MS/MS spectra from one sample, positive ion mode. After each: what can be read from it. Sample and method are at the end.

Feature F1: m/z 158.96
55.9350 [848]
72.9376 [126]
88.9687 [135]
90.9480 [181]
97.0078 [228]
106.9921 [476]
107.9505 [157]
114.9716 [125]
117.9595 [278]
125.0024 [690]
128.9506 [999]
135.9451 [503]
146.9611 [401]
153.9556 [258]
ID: Reads as inorganic or metal-containing ion. Observed at 221 s.

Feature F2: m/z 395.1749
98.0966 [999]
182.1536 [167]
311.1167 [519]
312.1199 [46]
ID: Small ions: 98.0966 C6H12N+. No formula scored well. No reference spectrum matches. Observed at 221 s.

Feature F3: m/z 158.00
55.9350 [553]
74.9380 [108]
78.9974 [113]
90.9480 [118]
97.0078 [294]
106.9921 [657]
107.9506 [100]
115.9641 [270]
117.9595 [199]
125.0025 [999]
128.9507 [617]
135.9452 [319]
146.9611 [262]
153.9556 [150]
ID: Reads as inorganic or metal-containing ion. Observed at 221 s.

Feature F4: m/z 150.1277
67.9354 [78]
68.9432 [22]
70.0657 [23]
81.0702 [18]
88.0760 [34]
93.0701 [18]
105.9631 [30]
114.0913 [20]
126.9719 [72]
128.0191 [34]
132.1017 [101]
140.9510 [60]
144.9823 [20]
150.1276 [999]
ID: Small ions: 93.0701 C7H9+, 81.0702 C6H9+, 70.0657 C4H8N+. Commonly read as 70.0657 (proline immonium), though other structures fit. No formula scored well. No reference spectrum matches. Observed at 221 s.

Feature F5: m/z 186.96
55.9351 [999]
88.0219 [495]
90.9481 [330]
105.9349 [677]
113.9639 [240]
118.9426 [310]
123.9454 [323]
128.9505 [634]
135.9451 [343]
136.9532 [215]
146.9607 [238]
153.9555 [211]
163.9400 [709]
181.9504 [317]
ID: Reads as inorganic or metal-containing ion. Observed at 222 s.

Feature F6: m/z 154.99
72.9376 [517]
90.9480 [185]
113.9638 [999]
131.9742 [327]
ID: Reads as inorganic or metal-containing ion. Observed at 223 s.

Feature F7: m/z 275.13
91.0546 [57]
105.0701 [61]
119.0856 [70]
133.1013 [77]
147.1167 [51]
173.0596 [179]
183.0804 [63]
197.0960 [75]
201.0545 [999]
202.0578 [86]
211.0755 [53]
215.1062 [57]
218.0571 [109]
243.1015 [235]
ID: Probably not a sample metabolite as such: calcium adduct ion, CaC13H24O2Na+. Observed at 223 s.

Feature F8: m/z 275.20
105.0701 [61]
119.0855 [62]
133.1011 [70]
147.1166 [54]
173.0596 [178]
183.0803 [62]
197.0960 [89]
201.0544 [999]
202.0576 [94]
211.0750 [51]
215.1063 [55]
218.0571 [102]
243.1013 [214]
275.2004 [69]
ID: Small ions: 147.1166 C11H15+, 119.0855 C9H11+, 105.0701 C8H9+. No formula scored well. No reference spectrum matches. Observed at 224 s.

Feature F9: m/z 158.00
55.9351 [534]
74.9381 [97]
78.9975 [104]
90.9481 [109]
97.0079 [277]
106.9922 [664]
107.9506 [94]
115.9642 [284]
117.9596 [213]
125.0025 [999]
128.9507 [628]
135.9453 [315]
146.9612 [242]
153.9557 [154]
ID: Reads as inorganic or metal-containing ion. Observed at 225 s.

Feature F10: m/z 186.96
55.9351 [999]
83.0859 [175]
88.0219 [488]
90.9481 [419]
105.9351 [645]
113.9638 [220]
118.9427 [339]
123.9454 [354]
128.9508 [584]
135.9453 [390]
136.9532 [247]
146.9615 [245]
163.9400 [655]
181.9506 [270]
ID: Reads as inorganic or metal-containing ion. Observed at 225 s.

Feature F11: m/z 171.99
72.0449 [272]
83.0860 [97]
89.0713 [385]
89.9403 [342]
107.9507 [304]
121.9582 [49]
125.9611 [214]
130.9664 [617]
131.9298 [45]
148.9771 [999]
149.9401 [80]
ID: Reads as inorganic or metal-containing ion. Observed at 226 s.

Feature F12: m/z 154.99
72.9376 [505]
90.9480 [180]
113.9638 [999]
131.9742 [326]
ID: Reads as inorganic or metal-containing ion. Observed at 226 s.

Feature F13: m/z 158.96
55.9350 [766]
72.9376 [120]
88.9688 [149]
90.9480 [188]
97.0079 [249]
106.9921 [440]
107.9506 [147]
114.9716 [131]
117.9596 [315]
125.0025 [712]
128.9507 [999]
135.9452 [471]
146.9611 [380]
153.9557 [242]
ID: Reads as inorganic or metal-containing ion. Observed at 228 s.

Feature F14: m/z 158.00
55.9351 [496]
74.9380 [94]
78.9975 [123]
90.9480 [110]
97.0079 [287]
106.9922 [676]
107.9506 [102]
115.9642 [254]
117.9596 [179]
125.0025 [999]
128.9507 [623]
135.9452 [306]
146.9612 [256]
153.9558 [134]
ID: Reads as inorganic or metal-containing ion. Observed at 228 s.

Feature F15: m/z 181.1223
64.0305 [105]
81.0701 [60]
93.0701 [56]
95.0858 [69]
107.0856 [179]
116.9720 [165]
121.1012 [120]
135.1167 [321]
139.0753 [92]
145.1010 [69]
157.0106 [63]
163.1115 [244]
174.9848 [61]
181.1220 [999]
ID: Small ions: 107.0856 C8H11+, 95.0858 C7H11+, 93.0701 C7H9+, 81.0701 C6H9+. No formula scored well. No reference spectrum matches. Observed at 228 s.

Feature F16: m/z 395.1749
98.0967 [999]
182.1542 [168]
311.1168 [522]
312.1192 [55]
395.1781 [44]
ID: Small ions: 98.0967 C6H12N+. No formula scored well. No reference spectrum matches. Observed at 228 s.

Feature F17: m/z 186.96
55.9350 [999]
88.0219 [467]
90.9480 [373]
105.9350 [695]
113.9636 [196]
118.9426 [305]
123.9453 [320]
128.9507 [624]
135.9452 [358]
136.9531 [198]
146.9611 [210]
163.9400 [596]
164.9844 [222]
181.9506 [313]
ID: Reads as inorganic or metal-containing ion. Observed at 229 s.

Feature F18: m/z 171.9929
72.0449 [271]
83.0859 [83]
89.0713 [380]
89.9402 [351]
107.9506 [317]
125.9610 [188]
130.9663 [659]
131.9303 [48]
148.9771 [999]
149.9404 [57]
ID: Reads as inorganic or metal-containing ion. Observed at 229 s.

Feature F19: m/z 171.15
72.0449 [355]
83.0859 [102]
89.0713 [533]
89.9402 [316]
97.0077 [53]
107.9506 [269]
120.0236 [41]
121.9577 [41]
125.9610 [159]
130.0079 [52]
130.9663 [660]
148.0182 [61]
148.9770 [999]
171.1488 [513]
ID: Small ions: 89.0713 C3H9N2O+, 83.0859 C6H11+, 72.0449 C3H6NO+. No formula scored well. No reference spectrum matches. Observed at 229 s.

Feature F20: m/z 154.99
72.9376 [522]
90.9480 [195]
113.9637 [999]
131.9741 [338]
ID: Reads as inorganic or metal-containing ion. Observed at 230 s.

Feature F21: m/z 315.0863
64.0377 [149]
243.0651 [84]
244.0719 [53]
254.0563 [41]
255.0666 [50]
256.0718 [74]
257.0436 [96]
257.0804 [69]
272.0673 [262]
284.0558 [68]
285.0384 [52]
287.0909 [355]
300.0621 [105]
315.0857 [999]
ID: No formula scored well. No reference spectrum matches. Observed at 230 s.

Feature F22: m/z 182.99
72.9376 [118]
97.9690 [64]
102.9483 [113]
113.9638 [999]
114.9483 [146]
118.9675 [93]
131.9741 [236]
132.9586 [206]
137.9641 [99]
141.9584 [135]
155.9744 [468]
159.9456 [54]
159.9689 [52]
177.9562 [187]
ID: Reads as inorganic or metal-containing ion. Observed at 230 s.

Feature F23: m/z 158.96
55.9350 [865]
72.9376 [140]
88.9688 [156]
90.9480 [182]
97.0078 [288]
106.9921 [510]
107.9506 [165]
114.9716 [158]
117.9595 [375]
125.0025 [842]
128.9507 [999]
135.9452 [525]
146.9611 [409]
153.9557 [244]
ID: Reads as inorganic or metal-containing ion. Observed at 231 s.

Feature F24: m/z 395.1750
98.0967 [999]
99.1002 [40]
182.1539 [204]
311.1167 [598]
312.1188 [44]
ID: Small ions: 98.0967 C6H12N+. No formula scored well. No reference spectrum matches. Observed at 232 s.

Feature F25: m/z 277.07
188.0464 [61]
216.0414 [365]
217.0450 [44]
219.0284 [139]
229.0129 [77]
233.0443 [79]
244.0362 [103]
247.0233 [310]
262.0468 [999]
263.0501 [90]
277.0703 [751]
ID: No formula scored well. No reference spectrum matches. Observed at 232 s.

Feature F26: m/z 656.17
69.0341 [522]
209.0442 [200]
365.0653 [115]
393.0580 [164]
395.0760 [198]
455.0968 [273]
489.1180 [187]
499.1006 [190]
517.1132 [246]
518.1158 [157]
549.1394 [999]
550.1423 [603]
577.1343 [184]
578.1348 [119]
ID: Ion formula probably C32H31O15+. The selected precursor is its M+1 isotope peak. Observed at 232 s.

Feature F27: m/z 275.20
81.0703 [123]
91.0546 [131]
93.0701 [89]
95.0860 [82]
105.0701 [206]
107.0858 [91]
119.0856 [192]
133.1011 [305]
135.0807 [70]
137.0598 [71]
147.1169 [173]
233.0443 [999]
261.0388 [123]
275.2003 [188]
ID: Small ions: 147.1169 C11H15+, 135.0807 C9H11O+, 119.0856 C9H11+, 107.0858 C8H11+, 105.0701 C8H9+, 95.0860 C7H11+, 93.0701 C7H9+, 91.0546 C7H7+, 81.0703 C6H9+. No formula scored well. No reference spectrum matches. Observed at 233 s.

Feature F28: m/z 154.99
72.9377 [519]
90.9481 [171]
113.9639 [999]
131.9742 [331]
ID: Reads as inorganic or metal-containing ion. Observed at 233 s.

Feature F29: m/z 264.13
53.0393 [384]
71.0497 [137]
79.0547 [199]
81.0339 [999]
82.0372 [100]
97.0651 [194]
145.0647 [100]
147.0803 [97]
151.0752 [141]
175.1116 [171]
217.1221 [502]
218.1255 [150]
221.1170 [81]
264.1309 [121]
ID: Small ions: 53.0393 C4H5+. No formula scored well. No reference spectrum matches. Observed at 234 s.

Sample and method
Species: Euphorbiaceae
Acquired on: Q-Exactive Plus
Preparation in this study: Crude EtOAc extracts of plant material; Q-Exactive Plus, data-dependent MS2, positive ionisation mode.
Sample metadata: method: Q-Exactive Plus, ddMS2, positive mode; setting: New Caledonia; extract: ethyl acetate; material: plant crude extract
Study: New Caledonian Euphorbiaceae part1
